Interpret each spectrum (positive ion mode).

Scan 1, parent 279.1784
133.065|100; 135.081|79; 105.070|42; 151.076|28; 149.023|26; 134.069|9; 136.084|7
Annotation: By mass alone: 135.081 C9H11O+, 105.070 C8H9+. Ranked ion formulas (unconfirmed): C17H27OS+ 0.22. The spectrum may be mixed. RT = 5.3 min CE 30.

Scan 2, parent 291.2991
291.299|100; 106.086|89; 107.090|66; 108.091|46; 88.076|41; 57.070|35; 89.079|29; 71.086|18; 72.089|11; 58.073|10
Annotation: By mass alone: 106.086 C4H12NO2+, 88.076 C4H10NO+, 71.086 C5H11+, 57.070 C4H9+. RT = 5.3 min CE 30.

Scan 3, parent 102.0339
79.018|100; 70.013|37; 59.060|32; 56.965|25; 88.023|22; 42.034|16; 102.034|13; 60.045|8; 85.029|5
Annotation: No annotation. RT = 5.3 min CE 30.

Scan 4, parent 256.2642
256.264|100 [precursor]; 88.076|4 [C4H10NO+]; 81.789|2; 69.449|2
Annotation: Ion C16H34NO+, likely [M+H]+ of C16H33NO; structure open. A better scan would help confirm this. RT = 5.3 min CE 30.
Possible structures for C16H33NO [M+H]+ (probability): Palmitamide, CCCCCCCCCCCCCCCC(N)=O (0.11); none of these (0.89)

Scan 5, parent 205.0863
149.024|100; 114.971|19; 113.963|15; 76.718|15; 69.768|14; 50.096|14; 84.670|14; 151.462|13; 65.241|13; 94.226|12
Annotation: The ion is C12H13O3+. Some main peaks are unassigned, so the spectrum may be mixed. RT = 5.3 min CE 30.

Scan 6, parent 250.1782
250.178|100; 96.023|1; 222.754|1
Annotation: The ion is C13H25NNaO2+. Another ion of the same compound would help confirm this. RT = 5.3 min CE 30.

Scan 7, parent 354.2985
354.299|100 [precursor]; 103.075|17 [C5H11O2+]; 308.903|9; 59.049|4 [C3H7O+]; 272.876|3; 131.015|3; 175.942|3
Annotation: Ion C19H41NNaO3+, likely [M+Na]+ of C19H41NO3; structure open. Another ion of the same compound would help confirm this. RT = 5.4 min CE 30.

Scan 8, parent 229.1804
95.086|100 [C7H11+]; 109.101|60 [C8H13+]; 83.086|46 [C6H11+]; 81.070|43 [C6H9+]; 67.054|33 [C5H7+]; 175.148|27 [C13H19+ loss of 3 H2O]; 97.101|21 [C7H13+]; 55.054|21 [C4H7+]; 69.070|19 [C5H9+]; 96.089|16
Annotation: Ion C13H25O3+, likely [M+H]+ of C13H24O3; structure open. The spectrum may be mixed. RT = 5.4 min CE 30.
Possible structures for C13H24O3 [M+H]+ (probability): 12-keto tridecanoic acid, CC(=O)CCCCCCCCCCC(=O)O (0.15); none of these (0.85)

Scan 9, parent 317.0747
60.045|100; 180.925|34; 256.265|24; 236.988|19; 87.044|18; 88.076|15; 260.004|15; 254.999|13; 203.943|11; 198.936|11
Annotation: By mass alone: 88.076 C4H10NO+, 87.044 C4H7O2+, 60.045 C2H6NO+. The spectrum may be mixed. RT = 5.4 min CE 30.

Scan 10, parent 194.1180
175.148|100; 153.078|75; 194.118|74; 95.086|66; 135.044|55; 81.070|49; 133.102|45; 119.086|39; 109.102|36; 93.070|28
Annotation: Losses from the precursor: C3H9N to 135.044, C2H5NO2 to 119.086. By mass alone: 153.078 C6H9N4O+, 133.102 C10H13+, 119.086 C9H11+, 109.102 C8H13+, 95.086 C7H11+, 93.070 C7H9+, 81.070 C6H9+. RT = 5.4 min CE 30.

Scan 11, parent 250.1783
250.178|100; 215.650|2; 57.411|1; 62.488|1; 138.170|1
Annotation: The ion is C13H25NNaO2+. Another ion of the same compound would help confirm this. RT = 5.4 min CE 30.

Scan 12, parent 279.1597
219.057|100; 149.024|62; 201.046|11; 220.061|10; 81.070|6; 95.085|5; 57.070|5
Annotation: The ion is C16H23O4+. The spectrum may be mixed. RT = 5.4 min CE 30.

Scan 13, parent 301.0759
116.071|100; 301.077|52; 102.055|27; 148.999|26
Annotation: Tentative composition C18H15NaOP+. Another ion of the same compound would help confirm this. Some main peaks are unassigned, so the spectrum may be mixed. RT = 5.4 min CE 30.

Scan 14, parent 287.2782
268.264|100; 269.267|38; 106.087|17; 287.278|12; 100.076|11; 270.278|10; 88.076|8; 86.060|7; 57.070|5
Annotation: Tentative composition C17H36NO2+. The selected precursor is its M+1 isotope peak. RT = 5.4 min CE 30.

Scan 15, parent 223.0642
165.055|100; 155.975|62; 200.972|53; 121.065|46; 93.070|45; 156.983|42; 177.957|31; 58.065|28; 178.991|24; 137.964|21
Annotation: Reads as metal adduct ion. RT = 5.5 min CE 30.

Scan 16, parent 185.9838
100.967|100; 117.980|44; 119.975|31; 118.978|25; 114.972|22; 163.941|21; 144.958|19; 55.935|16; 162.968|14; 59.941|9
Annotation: Reads as inorganic or metal-containing ion. RT = 5.5 min CE 30.

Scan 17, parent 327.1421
327.142|100 [precursor]; 135.081|48 [C9H11O+]; 297.301|14; 135.043|14 [C8H7O2+]
Annotation: Tentatively 5-butoxy-3-butoxycarbonyl-3-hydroxy-5-oxopentanoic acid, CCCCOC(=O)CC(O)(CC(=O)O)C(=O)OCCCC or a related isomer (C14H24O7, [M+Na]+). Another ion of the same compound would help confirm this. RT = 5.5 min CE 30.

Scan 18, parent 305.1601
129.018|100 [C5H5O4+]; 305.158|20 [precursor]; 256.265|12; 127.039|11 [C6H7O3+]
Annotation: Tentative composition C14H25O7+. RT = 5.5 min CE 30.
Possible structures for C14H24O7 [M+H]+ (probability): 2-[2-(2-ethylhexoxy)-2-oxoethyl]-2-hydroxybutanedioic acid, CCCCC(CC)COC(=O)CC(O)(CC(=O)O)C(=O)O (0.07); 5-butoxy-3-butoxycarbonyl-3-hydroxy-5-oxopentanoic acid, CCCCOC(=O)CC(O)(CC(=O)O)C(=O)OCCCC (0.03); none of these (0.90)

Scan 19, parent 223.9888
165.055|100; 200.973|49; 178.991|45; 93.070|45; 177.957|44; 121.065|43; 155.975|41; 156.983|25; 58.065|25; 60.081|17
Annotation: No confident match or formula. RT = 5.5 min CE 30.

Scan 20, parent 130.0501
84.045|100 [C4H6NO+ loss of CH2O2]; 130.050|31 [precursor]; 42.034|22 [C2H4N+ loss of C3H4O3]; 126.972|14; 74.096|13; 57.070|13; 108.023|12; 111.021|10; 88.005|9; 85.007|7
Annotation: [M+H]+ of C5H7NO3, probably Pyroglutamic acid, O=C1CCC(C(=O)O)N1. The spectrum may be mixed. RT = 5.5 min CE 30.
Possible structures for C5H7NO3 [M+H]+ (probability): Pyroglutamic acid, O=C1CCC(C(=O)O)N1 (0.73); none of these (0.27)

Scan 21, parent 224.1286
165.055|100 [C9H9O3+ loss of C3H9N]; 224.128|99 [precursor]; 121.065|52 [C8H9O+]; 155.975|47; 93.070|42 [C7H9+]; 156.983|39; 200.973|36; 177.957|29; 58.065|25 [C3H8N+]; 137.965|20
Annotation: The ion is C12H18NO3+. A better scan would help confirm this. The spectrum may be mixed. RT = 5.5 min CE 30.

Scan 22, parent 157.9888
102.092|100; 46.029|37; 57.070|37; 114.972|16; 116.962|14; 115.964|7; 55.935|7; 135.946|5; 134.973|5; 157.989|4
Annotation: Reads as inorganic or metal-containing ion. A better scan would help confirm this. The spectrum may be mixed. RT = 5.5 min CE 30.

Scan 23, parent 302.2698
284.295|100; 88.076|70 [C4H10NO+]; 106.086|66 [C4H12NO2+]; 120.066|64 [C4H10NO3+]; 74.060|63 [C3H8NO+]; 57.070|55 [C4H9+]; 71.086|36 [C5H11+]; 256.264|28 [C16H34NO+ loss of CH2O2]; 85.101|24 [C6H13+]; 102.092|15 [C5H12NO+]
Annotation: Ion C17H36NO3+, likely [M+H]+ of C17H35NO3; structure open. The spectrum may be mixed. RT = 5.5 min CE 30.

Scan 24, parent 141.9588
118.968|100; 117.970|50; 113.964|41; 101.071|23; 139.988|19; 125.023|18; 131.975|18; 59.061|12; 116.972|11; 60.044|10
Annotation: Reads as inorganic or metal-containing ion. RT = 5.5 min CE 30.

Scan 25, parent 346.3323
346.332|100 [precursor]; 284.295|55 [C18H38NO+ loss of C2H6O2]; 87.044|10 [C4H7O2+]; 285.299|7; 328.323|6 [C20H42NO2+ loss of H2O]; 88.076|4 [C4H10NO+]; 102.092|4 [C5H12NO+]; 108.066|2 [C3H10NO3+]
Annotation: Tentatively 2-[2-(2-hydroxyethoxy)ethyl-tetradecylamino]ethanol, CCCCCCCCCCCCCCN(CCO)CCOCCO or a related isomer (C20H43NO3, [M+H]+). RT = 5.5 min CE 30.
Possible structures for C20H43NO3 [M+H]+ (probability): 2-[2-(2-hydroxyethoxy)ethyl-tetradecylamino]ethanol, CCCCCCCCCCCCCCN(CCO)CCOCCO (0.63); none of these (0.37)

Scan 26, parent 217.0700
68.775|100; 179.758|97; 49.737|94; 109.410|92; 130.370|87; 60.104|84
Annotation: The ion is C8H10N4NaO2+. Another ion of the same compound would help confirm this. RT = 5.5 min CE 30.

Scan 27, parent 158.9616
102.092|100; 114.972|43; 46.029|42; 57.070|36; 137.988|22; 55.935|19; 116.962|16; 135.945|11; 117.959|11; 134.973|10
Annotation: Probably not a sample metabolite as such: iron adduct ion, FeC4H4N2Na+. RT = 5.6 min CE 30.

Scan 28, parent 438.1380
169.050|100 [C8H9O4+]; 438.141|40 [precursor]; 237.074|35 [C10H14NaO5+]; 223.057|27; 141.054|27 [C7H9O3+]; 394.149|17; 59.946|12; 392.309|12; 223.032|11; 183.066|11 [C9H11O4+]
Annotation: Tentative composition C18H25NNaO10+. RT = 5.6 min CE 30.

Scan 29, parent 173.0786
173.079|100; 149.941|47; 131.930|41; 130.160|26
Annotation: Reads as inorganic or metal-containing ion. A better scan would help confirm this. RT = 5.6 min CE 30.

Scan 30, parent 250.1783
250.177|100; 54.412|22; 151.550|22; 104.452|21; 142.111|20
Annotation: The ion is C13H25NNaO2+. Another ion of the same compound would help confirm this. RT = 5.6 min CE 30.

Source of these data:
MS platform: Thermo Orbitrap Exploris 120
This injection: method: positive ion mode; material: sterilized milk culture; strain: isolate A40; treatment: psychrophilic isolate inoculated, 6.5 C for 10 days; group: psychrophile; chromatography: Reversed phase; ACQUITY UPLC HSS T3 (150 x 2.1mm,1.8um)
Study: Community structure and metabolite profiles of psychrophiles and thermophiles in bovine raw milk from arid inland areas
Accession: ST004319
